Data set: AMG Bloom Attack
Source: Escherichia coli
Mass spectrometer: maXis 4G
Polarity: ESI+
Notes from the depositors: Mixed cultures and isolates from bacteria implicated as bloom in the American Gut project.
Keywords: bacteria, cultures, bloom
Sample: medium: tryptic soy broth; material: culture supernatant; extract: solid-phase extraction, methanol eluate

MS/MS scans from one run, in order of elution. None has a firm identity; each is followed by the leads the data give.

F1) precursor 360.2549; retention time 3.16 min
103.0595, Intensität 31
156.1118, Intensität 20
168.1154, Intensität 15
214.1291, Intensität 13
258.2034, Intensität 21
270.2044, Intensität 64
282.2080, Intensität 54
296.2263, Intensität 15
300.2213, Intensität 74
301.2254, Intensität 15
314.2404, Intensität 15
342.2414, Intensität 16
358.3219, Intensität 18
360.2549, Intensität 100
Mass differences fit H2O to 342.2414, C6H6 to 282.2080.

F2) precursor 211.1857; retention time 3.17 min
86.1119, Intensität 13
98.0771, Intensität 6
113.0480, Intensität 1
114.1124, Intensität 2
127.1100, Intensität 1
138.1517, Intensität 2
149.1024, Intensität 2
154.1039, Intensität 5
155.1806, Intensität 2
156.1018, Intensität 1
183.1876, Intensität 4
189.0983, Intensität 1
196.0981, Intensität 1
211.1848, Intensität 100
No confident match or formula.

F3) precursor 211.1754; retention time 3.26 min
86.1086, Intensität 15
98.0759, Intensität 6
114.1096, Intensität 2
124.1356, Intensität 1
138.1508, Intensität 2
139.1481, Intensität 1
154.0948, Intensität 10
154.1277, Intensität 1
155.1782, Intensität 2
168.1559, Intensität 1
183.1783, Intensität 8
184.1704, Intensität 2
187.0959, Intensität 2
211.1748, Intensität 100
No confident match or formula.

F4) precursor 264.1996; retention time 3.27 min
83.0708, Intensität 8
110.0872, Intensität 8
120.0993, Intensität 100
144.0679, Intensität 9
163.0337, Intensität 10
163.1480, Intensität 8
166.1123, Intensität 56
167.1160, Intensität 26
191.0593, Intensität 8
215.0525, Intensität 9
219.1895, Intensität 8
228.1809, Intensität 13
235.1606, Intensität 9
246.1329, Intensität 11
Not annotated.

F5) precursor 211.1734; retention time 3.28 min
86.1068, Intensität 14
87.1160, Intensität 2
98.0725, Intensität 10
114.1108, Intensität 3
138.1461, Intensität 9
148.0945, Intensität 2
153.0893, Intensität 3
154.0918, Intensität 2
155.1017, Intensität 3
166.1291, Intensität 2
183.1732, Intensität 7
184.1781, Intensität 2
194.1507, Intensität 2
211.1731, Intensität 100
Unknown.

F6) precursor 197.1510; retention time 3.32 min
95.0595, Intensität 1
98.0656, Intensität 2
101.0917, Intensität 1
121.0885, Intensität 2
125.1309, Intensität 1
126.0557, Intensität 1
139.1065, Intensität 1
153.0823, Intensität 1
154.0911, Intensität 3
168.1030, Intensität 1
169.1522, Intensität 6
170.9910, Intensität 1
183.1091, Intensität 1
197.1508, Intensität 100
By mass alone: 125.1309 C9H17+.

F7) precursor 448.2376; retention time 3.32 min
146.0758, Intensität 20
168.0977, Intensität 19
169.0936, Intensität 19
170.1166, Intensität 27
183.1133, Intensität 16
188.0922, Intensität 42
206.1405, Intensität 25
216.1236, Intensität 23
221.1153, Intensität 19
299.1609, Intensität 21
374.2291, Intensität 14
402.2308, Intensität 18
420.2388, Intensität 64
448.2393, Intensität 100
Mass differences fit CO to 420.2388, CH2O2 to 402.2308.

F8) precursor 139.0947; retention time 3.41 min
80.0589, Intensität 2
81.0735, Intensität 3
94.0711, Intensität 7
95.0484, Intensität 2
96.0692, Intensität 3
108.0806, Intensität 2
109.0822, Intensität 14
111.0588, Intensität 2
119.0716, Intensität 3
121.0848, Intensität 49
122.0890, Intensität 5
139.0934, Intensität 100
Mass differences fit H2O to 121.0848. By mass alone: 121.0848 C5H13O3+.
